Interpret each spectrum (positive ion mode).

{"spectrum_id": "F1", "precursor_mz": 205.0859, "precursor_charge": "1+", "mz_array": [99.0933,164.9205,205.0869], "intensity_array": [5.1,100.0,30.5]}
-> Likely inorganic or metal-containing ion. A better scan would help confirm this. Estimated probability 0.74. Retention 0.1 min.

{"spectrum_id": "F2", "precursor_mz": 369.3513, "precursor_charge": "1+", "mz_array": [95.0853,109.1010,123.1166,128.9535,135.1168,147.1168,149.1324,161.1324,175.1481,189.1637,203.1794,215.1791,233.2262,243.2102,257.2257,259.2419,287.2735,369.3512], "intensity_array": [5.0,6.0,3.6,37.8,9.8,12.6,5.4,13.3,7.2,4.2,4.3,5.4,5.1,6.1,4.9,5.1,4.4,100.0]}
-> [M+H-H2O]+ of C27H46O; best candidate, uncertain: Cholesterol, CC(C)CCCC(C)C1CCC2C3CC=C4CC(O)CCC4(C)C3CCC12C. Estimated probability 0.59. Retention 0.3 min.
Peak formulas, by exact mass: 369.3512 = C27H45+ precursor | 287.2735 = C21H35+ (C6H10 lost) | 259.2419 = C19H31+ (C8H14 lost) | 257.2257 = C19H29+ (C8H16 lost) | 243.2102 = C18H27+ (C9H18 lost) | 233.2262 = C17H29+ (C10H16 lost) | 215.1791 = C16H23+ (C11H22 lost) | 203.1794 = C15H23+ (C12H22 lost) | 189.1637 = C14H21+ (C13H24 lost) | 175.1481 = C13H19+ (C14H26 lost) | 161.1324 = C12H17+ | 149.1324 = C11H17+ | 147.1168 = C11H15+ | 135.1168 = C10H15+ | 123.1166 = C9H15+ | 109.1010 = C8H13+ | 95.0853 = C7H11+
Chance of each structure for C27H46O [M+H-H2O]+: Cholesterol, CC(C)CCCC(C)C1CCC2C3CC=C4CC(O)CCC4(C)C3CCC12C: 0.59 | none of these: 0.41

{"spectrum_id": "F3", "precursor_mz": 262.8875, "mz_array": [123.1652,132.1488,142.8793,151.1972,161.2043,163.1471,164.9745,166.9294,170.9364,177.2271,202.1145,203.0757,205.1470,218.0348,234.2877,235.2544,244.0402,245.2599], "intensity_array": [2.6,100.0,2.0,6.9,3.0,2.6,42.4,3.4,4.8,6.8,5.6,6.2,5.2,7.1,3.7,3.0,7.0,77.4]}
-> Likely inorganic or metal-containing ion. A better scan would help confirm this. Estimated probability 0.77. Retention 2.3 min.

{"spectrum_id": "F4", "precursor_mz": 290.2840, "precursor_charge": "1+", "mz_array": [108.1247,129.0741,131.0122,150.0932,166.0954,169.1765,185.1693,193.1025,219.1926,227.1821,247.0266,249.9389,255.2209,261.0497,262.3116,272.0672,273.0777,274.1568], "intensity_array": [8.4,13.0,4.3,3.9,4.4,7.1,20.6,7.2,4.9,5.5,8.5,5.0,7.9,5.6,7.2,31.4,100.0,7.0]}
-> Ion formula probably C20H36N+. Some main peaks are unassigned, so the spectrum may be mixed. Retention 2.3 min.

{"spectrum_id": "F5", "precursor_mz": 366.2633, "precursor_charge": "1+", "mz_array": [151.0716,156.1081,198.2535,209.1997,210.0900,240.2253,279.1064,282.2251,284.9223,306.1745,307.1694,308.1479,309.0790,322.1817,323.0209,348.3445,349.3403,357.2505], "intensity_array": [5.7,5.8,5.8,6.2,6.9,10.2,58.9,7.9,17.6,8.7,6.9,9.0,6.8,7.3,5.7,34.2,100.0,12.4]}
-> Ion formula probably C21H36NO4+. A better scan would help confirm this. Some main peaks are unassigned, so the spectrum may be mixed. Retention 2.5 min.

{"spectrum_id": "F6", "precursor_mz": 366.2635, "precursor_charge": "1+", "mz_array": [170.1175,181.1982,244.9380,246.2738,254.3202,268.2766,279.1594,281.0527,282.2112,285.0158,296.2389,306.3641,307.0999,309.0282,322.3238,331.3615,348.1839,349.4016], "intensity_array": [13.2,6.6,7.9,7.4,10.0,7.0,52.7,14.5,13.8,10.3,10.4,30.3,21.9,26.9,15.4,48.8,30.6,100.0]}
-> Ion formula probably C21H36NO4+. Some main peaks are unassigned, so the spectrum may be mixed. Retention 3.2 min.

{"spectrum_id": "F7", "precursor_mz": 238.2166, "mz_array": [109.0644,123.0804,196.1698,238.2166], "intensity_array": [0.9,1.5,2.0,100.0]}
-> C15H28NO+; most likely C15H27NO as [M+H]+. No structure assigned. Estimated probability 0.76. Retention 3.7 min.
Peak formulas, by exact mass: 238.2166 = C15H28NO+ precursor | 196.1698 = C12H22NO+ (C3H6 lost) | 123.0804 = C8H11O+ (C7H17N lost) | 109.0644 = C7H9O+ (C8H19N lost)

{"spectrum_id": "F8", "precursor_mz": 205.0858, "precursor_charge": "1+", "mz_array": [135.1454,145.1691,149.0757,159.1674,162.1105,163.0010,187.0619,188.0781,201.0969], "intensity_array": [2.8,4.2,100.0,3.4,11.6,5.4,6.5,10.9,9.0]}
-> Ion formula probably C12H13O3+. Some main peaks are unassigned, so the spectrum may be mixed. Retention 4.1 min.

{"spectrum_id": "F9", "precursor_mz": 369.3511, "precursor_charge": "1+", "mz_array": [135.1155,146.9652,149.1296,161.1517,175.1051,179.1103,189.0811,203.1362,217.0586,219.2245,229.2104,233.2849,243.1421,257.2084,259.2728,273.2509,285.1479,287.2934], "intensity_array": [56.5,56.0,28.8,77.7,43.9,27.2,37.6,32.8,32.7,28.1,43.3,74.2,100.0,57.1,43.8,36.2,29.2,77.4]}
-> Composition C27H45+; not identified further. A better scan would help confirm this. Some main peaks are unassigned, so the spectrum may be mixed. Retention 4.2 min.

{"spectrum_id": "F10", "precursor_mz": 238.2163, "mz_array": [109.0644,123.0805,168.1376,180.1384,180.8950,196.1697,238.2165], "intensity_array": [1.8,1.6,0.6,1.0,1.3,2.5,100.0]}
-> C15H28NO+; most likely C15H27NO as [M+H]+. No structure assigned. Estimated probability 0.86. Retention 4.3 min.
Peak formulas, by exact mass: 238.2165 = C15H28NO+ precursor | 196.1697 = C12H22NO+ (C3H6 lost) | 180.1384 = C11H18NO+ (C4H10 lost) | 168.1376 = C10H18NO+ (C5H10 lost) | 123.0805 = C8H11O+ (C7H17N lost) | 109.0644 = C7H9O+ (C8H19N lost)

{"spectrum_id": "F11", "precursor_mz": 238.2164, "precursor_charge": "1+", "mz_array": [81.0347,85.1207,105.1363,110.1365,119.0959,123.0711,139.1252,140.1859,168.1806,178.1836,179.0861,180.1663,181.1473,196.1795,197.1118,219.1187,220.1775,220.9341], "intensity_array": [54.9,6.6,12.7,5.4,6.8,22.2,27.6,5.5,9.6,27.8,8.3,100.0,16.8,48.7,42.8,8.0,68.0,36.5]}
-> Composition C15H28NO+; not identified further. A better scan would help confirm this. Some main peaks are unassigned, so the spectrum may be mixed. Retention 4.9 min.

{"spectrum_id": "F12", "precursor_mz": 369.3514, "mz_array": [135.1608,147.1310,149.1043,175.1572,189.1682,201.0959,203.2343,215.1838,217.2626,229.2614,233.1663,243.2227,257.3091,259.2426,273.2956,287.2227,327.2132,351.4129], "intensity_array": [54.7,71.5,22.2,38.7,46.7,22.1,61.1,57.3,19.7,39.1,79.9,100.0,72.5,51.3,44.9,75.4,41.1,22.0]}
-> Composition C27H45+; not identified further. A better scan would help confirm this. Some main peaks are unassigned, so the spectrum may be mixed. Retention 5.0 min.

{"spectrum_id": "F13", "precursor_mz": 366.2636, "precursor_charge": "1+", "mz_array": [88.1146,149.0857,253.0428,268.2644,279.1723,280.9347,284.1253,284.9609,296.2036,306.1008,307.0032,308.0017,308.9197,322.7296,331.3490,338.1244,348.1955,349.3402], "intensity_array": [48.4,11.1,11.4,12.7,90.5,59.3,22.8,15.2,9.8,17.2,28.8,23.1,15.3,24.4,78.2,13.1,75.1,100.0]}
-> Ion formula probably C21H36NO4+. Some main peaks are unassigned, so the spectrum may be mixed. Retention 5.1 min.

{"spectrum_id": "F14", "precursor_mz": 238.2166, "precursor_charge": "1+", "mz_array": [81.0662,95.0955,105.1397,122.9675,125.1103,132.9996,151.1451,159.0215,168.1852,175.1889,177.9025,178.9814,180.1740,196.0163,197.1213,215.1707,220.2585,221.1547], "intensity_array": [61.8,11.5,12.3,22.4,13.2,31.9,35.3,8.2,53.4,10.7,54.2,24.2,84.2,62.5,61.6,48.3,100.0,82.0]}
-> Composition C15H28NO+; not identified further. A better scan would help confirm this. Some main peaks are unassigned, so the spectrum may be mixed. Retention 5.3 min.

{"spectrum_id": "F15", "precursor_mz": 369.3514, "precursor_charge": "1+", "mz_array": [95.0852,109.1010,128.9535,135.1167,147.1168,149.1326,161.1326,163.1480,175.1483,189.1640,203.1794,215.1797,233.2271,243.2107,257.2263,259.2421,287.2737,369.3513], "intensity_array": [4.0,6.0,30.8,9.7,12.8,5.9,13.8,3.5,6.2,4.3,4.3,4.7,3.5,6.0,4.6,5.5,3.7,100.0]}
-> [M+H-H2O]+ of C27H46O; best candidate, uncertain: Cholesterol, CC(C)CCCC(C)C1CCC2C3CC=C4CC(O)CCC4(C)C3CCC12C. Estimated probability 0.59. Retention 5.4 min.
Peak formulas, by exact mass: 369.3513 = C27H45+ precursor | 287.2737 = C21H35+ (C6H10 lost) | 259.2421 = C19H31+ (C8H14 lost) | 257.2263 = C19H29+ (C8H16 lost) | 243.2107 = C18H27+ (C9H18 lost) | 233.2271 = C17H29+ (C10H16 lost) | 215.1797 = C16H23+ (C11H22 lost) | 203.1794 = C15H23+ (C12H22 lost) | 189.1640 = C14H21+ (C13H24 lost) | 175.1483 = C13H19+ (C14H26 lost) | 163.1480 = C12H19+ | 161.1326 = C12H17+ | 149.1326 = C11H17+ | 147.1168 = C11H15+ | 135.1167 = C10H15+ | 109.1010 = C8H13+ | 95.0852 = C7H11+
Chance of each structure for C27H46O [M+H-H2O]+: Cholesterol, CC(C)CCCC(C)C1CCC2C3CC=C4CC(O)CCC4(C)C3CCC12C: 0.59 | none of these: 0.41

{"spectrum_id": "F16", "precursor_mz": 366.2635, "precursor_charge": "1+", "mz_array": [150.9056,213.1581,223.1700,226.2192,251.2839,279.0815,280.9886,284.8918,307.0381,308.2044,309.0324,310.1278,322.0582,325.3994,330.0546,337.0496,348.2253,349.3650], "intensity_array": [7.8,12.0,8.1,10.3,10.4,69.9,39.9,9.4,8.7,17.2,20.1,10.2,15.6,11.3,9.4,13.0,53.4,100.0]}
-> Ion formula probably C21H36NO4+. Some main peaks are unassigned, so the spectrum may be mixed. Retention 5.5 min.

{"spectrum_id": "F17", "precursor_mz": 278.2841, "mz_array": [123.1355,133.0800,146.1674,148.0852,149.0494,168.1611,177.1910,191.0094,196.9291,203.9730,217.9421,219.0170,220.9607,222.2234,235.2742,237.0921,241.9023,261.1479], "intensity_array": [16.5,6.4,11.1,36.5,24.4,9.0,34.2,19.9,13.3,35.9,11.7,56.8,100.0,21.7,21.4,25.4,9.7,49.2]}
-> Ion formula probably C19H36N+. Some main peaks are unassigned, so the spectrum may be mixed. Retention 6.1 min.

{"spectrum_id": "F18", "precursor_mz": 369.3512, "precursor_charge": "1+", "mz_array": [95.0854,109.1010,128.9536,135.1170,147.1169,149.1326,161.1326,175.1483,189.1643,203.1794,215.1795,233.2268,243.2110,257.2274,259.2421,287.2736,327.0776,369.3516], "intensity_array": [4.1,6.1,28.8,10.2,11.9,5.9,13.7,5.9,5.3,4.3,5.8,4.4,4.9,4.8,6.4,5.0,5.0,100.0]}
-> [M+H-H2O]+ of C27H46O; best candidate, uncertain: Cholesterol, CC(C)CCCC(C)C1CCC2C3CC=C4CC(O)CCC4(C)C3CCC12C. Estimated probability 0.60. Retention 6.1 min.
Peak formulas, by exact mass: 369.3516 = C27H45+ precursor | 287.2736 = C21H35+ (C6H10 lost) | 259.2421 = C19H31+ (C8H14 lost) | 257.2274 = C19H29+ (C8H16 lost) | 243.2110 = C18H27+ (C9H18 lost) | 233.2268 = C17H29+ (C10H16 lost) | 215.1795 = C16H23+ (C11H22 lost) | 203.1794 = C15H23+ (C12H22 lost) | 189.1643 = C14H21+ (C13H24 lost) | 175.1483 = C13H19+ (C14H26 lost) | 161.1326 = C12H17+ | 149.1326 = C11H17+ | 147.1169 = C11H15+ | 135.1170 = C10H15+ | 109.1010 = C8H13+ | 95.0854 = C7H11+
Chance of each structure for C27H46O [M+H-H2O]+: Cholesterol, CC(C)CCCC(C)C1CCC2C3CC=C4CC(O)CCC4(C)C3CCC12C: 0.60 | none of these: 0.40

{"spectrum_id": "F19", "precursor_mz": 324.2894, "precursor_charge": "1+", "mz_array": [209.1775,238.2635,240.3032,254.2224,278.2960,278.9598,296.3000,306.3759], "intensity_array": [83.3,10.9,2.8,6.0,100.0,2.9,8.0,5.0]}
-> Composition C20H38NO2+; not identified further. Retention 6.4 min.

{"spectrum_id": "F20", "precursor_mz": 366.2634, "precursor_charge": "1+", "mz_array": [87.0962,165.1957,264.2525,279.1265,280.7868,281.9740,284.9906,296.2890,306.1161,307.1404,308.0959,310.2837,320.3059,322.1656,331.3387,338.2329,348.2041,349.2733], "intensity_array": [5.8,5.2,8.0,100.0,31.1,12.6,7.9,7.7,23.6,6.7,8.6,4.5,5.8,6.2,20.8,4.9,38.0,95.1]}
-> Ion formula probably C21H36NO4+. Some main peaks are unassigned, so the spectrum may be mixed. Retention 6.5 min.

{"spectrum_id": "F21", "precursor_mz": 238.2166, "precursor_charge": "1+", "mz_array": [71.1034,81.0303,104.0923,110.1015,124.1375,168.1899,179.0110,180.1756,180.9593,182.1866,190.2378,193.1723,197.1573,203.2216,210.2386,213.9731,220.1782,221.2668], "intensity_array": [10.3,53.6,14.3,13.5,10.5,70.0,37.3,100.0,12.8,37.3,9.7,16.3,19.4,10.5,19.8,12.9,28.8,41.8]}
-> Ion formula probably C15H28NO+. Some main peaks are unassigned, so the spectrum may be mixed. Retention 6.5 min.

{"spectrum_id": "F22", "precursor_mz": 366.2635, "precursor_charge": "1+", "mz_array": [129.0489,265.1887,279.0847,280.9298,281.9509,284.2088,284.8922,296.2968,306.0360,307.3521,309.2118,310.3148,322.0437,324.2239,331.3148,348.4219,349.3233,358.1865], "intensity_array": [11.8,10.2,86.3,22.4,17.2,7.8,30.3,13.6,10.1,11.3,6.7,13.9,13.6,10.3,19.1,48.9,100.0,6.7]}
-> Ion formula probably C21H36NO4+. Some main peaks are unassigned, so the spectrum may be mixed. Retention 6.8 min.

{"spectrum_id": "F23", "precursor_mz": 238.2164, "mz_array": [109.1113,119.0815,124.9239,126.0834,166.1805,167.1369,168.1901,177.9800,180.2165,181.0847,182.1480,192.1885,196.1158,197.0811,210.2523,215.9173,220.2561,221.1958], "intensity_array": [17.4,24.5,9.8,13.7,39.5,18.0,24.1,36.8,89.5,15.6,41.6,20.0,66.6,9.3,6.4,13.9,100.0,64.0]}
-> Ion formula probably C15H28NO+. Another ion of the same compound would help confirm this. Some main peaks are unassigned, so the spectrum may be mixed. Retention 6.9 min.

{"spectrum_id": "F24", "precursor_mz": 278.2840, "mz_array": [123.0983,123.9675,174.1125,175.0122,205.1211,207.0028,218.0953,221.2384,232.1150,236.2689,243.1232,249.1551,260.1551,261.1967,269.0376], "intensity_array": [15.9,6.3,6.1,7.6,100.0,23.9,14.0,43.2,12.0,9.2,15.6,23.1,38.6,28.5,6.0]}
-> Ion formula probably C19H36N+. Some main peaks are unassigned, so the spectrum may be mixed. Retention 7.0 min.

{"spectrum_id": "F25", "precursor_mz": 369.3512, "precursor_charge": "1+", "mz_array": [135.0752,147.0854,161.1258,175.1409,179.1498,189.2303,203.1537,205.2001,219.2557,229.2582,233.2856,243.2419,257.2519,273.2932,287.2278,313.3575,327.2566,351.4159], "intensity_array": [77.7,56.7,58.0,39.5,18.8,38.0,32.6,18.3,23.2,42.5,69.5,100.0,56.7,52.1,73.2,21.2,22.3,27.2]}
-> Composition C27H45+; not identified further. A better scan would help confirm this. Some main peaks are unassigned, so the spectrum may be mixed. Retention 7.1 min.

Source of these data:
Mass spectrometer: LTQ Velos ETD
Run type: blank
Method: LC-MS/MS lipidomics positive mode
Data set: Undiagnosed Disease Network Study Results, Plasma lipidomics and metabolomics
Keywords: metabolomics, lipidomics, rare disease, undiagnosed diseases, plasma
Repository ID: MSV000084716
